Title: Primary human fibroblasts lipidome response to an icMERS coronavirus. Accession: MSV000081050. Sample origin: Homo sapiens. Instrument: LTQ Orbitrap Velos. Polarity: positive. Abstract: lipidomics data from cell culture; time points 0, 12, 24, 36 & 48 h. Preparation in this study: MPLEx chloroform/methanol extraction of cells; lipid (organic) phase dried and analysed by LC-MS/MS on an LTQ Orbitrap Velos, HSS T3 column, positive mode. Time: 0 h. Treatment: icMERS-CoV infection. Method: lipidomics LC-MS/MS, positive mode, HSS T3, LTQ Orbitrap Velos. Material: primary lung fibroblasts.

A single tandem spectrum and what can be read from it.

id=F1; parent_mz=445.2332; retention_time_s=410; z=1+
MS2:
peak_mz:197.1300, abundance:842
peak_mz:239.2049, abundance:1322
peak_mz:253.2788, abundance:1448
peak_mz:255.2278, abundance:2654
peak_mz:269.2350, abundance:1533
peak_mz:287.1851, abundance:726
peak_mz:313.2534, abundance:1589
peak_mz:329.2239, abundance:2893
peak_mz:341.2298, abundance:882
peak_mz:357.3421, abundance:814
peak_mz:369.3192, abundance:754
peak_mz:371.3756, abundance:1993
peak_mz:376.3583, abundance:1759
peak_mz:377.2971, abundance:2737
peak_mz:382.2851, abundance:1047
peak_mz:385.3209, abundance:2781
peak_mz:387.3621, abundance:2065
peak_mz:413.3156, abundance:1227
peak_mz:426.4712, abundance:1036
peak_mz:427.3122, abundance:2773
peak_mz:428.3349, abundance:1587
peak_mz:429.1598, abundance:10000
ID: Tentative composition C24H33N2O6+. This ion alone may not settle the call. Some main peaks are unassigned, so the spectrum may be mixed.
